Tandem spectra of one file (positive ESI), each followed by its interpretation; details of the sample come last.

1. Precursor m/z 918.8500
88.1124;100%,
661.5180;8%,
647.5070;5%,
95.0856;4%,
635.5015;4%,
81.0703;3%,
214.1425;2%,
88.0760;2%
Best ion formula, uncertain: C58H112NO6+. Retention 17.4 min. Energy setting: 25.

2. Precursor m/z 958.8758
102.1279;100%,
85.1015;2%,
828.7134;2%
Best ion formula, uncertain: C61H116NO6+. Retention 17.2 min. Energy setting: 25.

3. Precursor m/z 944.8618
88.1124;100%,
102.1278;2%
Best ion formula, uncertain: C60H114NO6+. Retention 17.2 min. Energy setting: 25.

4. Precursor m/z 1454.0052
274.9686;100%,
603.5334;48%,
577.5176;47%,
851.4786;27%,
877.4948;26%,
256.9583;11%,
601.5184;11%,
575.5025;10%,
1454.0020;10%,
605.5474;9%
The ion is C79H148NaO17P2+. Another ion of the same compound would help confirm this. Much of the strong signal is not assigned to this ion. Retention 17.2 min. Energy setting: 25.

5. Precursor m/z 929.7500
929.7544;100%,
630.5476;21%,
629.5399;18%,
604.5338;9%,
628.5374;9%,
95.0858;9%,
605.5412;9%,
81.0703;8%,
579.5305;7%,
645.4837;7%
Fragments with one fitting formula: 95.0858 C7H11+, 81.0703 C6H9+. The spectrum may be mixed. Retention 17.4 min. Energy setting: 25.

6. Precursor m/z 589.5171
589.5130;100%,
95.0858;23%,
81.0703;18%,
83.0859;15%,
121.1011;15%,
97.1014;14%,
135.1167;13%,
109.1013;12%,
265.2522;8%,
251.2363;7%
Tentative formulas, best first: C38H69O4+ (score 0.89, explains 92%). If C38H69O4+: peaks explained: 265.2522 C18H33O+, 251.2363 C17H31O+, 135.1167 C10H15+, 121.1011 C9H13+, 109.1013 C8H13+, 97.1014 C7H13+, 95.0858 C7H11+, 83.0859 C6H11+, 81.0703 C6H9+. Retention 17.3 min. Energy setting: 25.

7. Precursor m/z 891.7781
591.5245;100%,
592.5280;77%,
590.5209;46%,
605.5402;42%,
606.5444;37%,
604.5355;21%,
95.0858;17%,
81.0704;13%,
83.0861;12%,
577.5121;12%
Fragments with one fitting formula: 95.0858 C7H11+, 83.0861 C6H11+, 81.0704 C6H9+. Retention 17.4 min. Energy setting: 25.

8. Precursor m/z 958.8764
102.1279;100%,
675.5302;6%,
85.1016;6% C6H13+,
613.5565;4%,
676.5358;4%,
701.5488;3%,
81.0702;3%,
95.0857;2%,
88.1124;2%
Best ion formula, uncertain: C61H116NO6+. Retention 17.4 min. Energy setting: 25.

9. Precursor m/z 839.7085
839.7077;100% C52H96NaO6+ (precursor),
583.4682;4%,
585.4840;3% C36H66NaO4+,
557.4528;3% C34H62NaO4+,
571.4677;2%,
563.5020;2% C34H68NaO4+,
561.4866;2%,
597.4834;2%,
549.4885;2% C35H65O4+,
535.4731;2% C34H63O4+
The ion is C52H96NaO6+. Likely class: Glycerolipids. Retention 17.2 min. Energy setting: 25.

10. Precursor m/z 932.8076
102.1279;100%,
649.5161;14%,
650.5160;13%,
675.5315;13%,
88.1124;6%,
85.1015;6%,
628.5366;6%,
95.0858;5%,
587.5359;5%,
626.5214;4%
Fragments with one fitting formula: 102.1279 C6H16N+, 95.0858 C7H11+, 88.1124 C5H14N+, 85.1015 C6H13+. The spectrum may be mixed. Retention 17.3 min. Energy setting: 25.

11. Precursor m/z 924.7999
577.5176;100%,
651.5328;53%,
603.5337;48% C39H71O4+,
625.5173;48%,
551.5024;44% C35H67O4+,
95.0858;36% C7H11+,
81.0703;29% C6H9+,
109.1013;24% C8H13+,
339.2907;23% C21H39O3+,
605.5493;22% C39H73O4+
The ion is C59H106NO6+. Likely class: Glycerolipids. Retention 17.3 min. Energy setting: 25.

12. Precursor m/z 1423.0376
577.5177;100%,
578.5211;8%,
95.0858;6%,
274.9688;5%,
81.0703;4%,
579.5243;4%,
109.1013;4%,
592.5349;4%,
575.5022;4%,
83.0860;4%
The ion is C77H150NO17P2+. Much of the strong signal is not assigned to this ion. Retention 17.2 min. Energy setting: 25.

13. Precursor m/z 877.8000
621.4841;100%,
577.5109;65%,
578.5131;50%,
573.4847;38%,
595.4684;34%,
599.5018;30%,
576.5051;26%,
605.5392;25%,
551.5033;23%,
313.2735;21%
Unassigned. Retention 17.2 min. Energy setting: 25.

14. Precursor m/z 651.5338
651.5330;100% C43H71O4+ (precursor),
313.2740;23% C19H37O3+,
95.0858;20% C7H11+,
81.0703;16% C6H9+,
109.1013;11% C8H13+,
91.0545;10% C7H7+,
93.0702;10% C7H9+,
131.0855;9% C10H11+,
83.0859;9% C6H11+,
119.0855;9% C9H11+
Ion C43H71O4+, likely [M+H-H2O]+ of C43H72O5; structure open. Likely class: Glycerolipids. Retention 17.3 min. Energy setting: 25.

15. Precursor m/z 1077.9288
184.0729;100% C5H15NO4P+,
86.0968;4% C5H12N+,
124.9998;2%
Best ion formula, uncertain: C65H126N2O7P+. Retention 17.2 min. Energy setting: 25.

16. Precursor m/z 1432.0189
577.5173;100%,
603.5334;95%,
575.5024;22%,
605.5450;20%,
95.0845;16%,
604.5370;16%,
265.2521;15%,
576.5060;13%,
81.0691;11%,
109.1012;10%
Best ion formula, uncertain: C79H147O17P2+. What was isolated is the M+2 isotope of that ion. Retention 17.3 min. Energy setting: 25.

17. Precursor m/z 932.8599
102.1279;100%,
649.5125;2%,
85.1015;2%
Best ion formula, uncertain: C59H114NO6+. A better scan would help confirm this. Retention 17.3 min. Energy setting: 25.

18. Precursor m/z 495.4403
495.4393;100% C31H59O4+ (precursor),
95.0858;25% C7H11+,
85.1015;19% C6H13+,
109.1012;18% C8H13+,
211.2053;13% C14H27O+,
81.0703;12% C6H9+,
439.2020;11%,
83.0860;10% C6H11+,
183.1740;10% C12H23O+,
97.1013;8% C7H13+
The ion is C31H59O4+. Likely class: Glycerolipids. Retention 17.2 min. Energy setting: 25.

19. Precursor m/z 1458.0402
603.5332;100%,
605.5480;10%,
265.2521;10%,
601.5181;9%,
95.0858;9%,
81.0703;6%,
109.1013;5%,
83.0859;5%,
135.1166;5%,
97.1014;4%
The ion is C81H151O17P2+. Much of the strong signal is not assigned to this ion. Retention 17.2 min. Energy setting: 25.

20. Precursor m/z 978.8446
679.5554;100% C44H73NO4+•,
81.0705;96% C6H9+,
95.0858;85% C7H11+,
678.5527;68%,
602.5195;65%,
121.1011;60% C9H13+,
576.5056;55%,
135.1168;53% C10H15+,
109.1012;52% C8H13+,
603.5258;51%
Best ion formula, uncertain: C63H112NO6+. A better scan would help confirm this. Retention 17.2 min. Energy setting: 25.

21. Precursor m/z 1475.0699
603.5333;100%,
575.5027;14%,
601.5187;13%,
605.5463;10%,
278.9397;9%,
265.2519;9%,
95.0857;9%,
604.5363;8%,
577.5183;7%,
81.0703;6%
The ion is C81H154NO17P2+. Much of the strong signal is not assigned to this ion. Retention 17.2 min. Energy setting: 25.

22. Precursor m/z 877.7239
877.7238;100% C55H98NaO6+ (precursor),
621.4844;6% C39H66NaO4+,
595.4695;4% C37H64NaO4+,
599.5014;3% C37H68NaO4+,
573.4854;2% C35H66NaO4+,
571.4700;2% C35H64NaO4+,
577.5154;2% C35H70NaO4+,
603.5311;1% C37H72NaO4+,
623.4988;1%,
625.5152;1% C39H70NaO4+
Best ion formula, uncertain: C55H98NaO6+. Retention 17.2 min. Energy setting: 25.

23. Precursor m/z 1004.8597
659.5856;100% C42H77NO4+•,
95.0858;95% C7H11+,
658.5771;89% C42H76NO4+,
81.0704;80% C6H9+,
121.1011;67% C9H13+,
109.1012;65% C8H13+,
135.1167;51% C10H15+,
119.0857;50% C9H11+,
93.0703;44% C7H9+,
131.0856;43% C10H11+
Best ion formula, uncertain: C65H114NO6+. Retention 17.4 min. Energy setting: 25.

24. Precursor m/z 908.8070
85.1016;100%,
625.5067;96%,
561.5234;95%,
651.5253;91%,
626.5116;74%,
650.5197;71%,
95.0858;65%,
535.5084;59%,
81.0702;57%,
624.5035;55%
Fragments with one fitting formula: 95.0858 C7H11+, 85.1016 C6H13+, 81.0702 C6H9+. Retention 17.4 min. Energy setting: 25.

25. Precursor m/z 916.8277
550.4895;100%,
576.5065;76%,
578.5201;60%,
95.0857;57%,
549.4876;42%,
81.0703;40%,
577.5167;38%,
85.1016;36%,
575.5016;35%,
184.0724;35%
Fragments with one fitting formula: 95.0857 C7H11+, 85.1016 C6H13+, 81.0703 C6H9+. Retention 17.3 min. Energy setting: 25.

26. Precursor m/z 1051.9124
184.0729;100% C5H15NO4P+,
86.0968;4% C5H12N+,
124.9999;2%
Ion C63H124N2O7P+, likely [M+NH4]+ of C63H120NO7P; structure open. Retention 17.2 min. Energy setting: 25.
Structure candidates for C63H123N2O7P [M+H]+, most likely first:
  6% CCCCCCCCC=CCCCCCCCCCCCCCC(=O)OC(C=CCCCCCCCCCCCCC)C(COP(=O)([O-])OCC[N+](C)(C)C)NC(=O)CCCCCCCCCCCCCCC
  4% CCCCCCCCC=CCCCCCCCCCCCC(=O)OC(C=CCCCCCCCCCCCCC)C(COP(=O)([O-])OCC[N+](C)(C)C)NC(=O)CCCCCCCCCCCCCCCCC
  90% other

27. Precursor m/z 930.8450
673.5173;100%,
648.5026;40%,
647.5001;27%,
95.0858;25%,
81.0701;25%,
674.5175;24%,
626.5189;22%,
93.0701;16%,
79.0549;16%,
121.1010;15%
Best ion formula, uncertain: C59H112NO6+. Retention 17.3 min. Energy setting: 25.

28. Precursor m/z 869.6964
869.6998;100% C53H98KO6+ (precursor),
289.2520;8% C20H33O+,
95.0858;7% C7H11+,
81.0704;6% C6H9+,
587.5015;6%,
613.5145;5%,
801.6881;5%,
109.1008;5% C8H13+,
83.0858;4% C6H11+,
121.1009;4% C9H13+
Best ion formula, uncertain: C53H98KO6+. Retention 17.2 min. Energy setting: 25.

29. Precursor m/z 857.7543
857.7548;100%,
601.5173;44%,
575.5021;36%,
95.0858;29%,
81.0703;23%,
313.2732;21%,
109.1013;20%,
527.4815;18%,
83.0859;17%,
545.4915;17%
Fragments with one fitting formula: 109.1013 C8H13+, 95.0858 C7H11+, 83.0859 C6H11+, 81.0703 C6H9+. Retention 17.4 min. Energy setting: 25.

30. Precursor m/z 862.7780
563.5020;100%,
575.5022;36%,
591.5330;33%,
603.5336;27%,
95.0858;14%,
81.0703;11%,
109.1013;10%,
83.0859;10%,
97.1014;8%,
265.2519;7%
Fragments with one fitting formula: 109.1013 C8H13+, 97.1014 C7H13+, 95.0858 C7H11+, 83.0859 C6H11+, 81.0703 C6H9+. Retention 17.3 min. Energy setting: 25.

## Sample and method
Organism: Homo sapiens
Mass spectrometer: ABI Sciex 6600 TripleTOF
Study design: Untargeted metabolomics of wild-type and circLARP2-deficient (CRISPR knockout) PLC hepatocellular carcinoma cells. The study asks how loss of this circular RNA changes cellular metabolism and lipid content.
Genotype: wild type
Material: Cultured cells
Strain: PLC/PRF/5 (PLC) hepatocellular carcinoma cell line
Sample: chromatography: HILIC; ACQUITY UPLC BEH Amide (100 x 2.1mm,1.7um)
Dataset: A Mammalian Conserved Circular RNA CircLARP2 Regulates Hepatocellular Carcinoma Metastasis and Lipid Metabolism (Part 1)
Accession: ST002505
